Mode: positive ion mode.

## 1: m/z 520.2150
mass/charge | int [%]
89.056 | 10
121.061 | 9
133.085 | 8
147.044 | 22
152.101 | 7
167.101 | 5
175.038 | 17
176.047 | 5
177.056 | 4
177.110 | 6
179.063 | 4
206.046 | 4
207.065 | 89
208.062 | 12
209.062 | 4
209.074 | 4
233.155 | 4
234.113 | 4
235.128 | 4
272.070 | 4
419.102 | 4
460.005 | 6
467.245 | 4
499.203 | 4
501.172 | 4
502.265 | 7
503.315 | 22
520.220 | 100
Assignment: Ion formula C26H34NO10+; adduct and structure open. Likely class: Cinnamic acids and derivatives. A better scan would help confirm this. Estimated probability 0.97. Elutes at 135 s.

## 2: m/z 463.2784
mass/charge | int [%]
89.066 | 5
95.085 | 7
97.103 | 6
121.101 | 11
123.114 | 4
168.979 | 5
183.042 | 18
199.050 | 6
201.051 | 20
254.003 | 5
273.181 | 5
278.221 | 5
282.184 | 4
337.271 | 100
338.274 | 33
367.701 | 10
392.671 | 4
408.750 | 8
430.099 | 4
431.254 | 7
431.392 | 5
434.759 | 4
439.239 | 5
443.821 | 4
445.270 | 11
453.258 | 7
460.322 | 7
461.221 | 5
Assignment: C23H44O7P+; most likely C23H43O7P as [M+H]+. No structure assigned. Likely class: Glycerophospholipids. A better scan would help confirm this. Estimated probability 0.91. Elutes at 479 s.
Chance of each structure for C23H43O7P [M+H]+: 0.45 CCCCCC=CCC=CCCCCCCCC(=O)OCC(O)COP(=O)(O)OCC; 0.04 CCCCCC=CCC=CCCCCCCCC(=O)OCC(O)COP(=O)(OC)OC (in silico); 0.03 CCCCCC=CCC=CCCCCCCCC(=O)OC(CO)COP(=O)(O)OCC (in silico); 0.48 none of these

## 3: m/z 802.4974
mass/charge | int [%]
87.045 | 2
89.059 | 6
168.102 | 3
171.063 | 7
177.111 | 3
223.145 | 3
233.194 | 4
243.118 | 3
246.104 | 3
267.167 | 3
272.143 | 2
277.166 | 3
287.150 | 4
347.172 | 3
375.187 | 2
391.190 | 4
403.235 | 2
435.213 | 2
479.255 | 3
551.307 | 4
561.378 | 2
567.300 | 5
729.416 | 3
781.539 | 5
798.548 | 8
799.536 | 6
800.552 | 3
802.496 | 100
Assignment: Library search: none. Formula: undetermined. Fragments with one fitting formula: 89.059 C4H9O2+, 87.045 C4H7O2+. Possible markers: 89.059 (polyethylene glycol unit). Elutes at 769 s.

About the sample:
Organism: Citrus sinensis
Acquired on: maXis 4G
Run details: extract: ethanol (100%); material: leaf
Project: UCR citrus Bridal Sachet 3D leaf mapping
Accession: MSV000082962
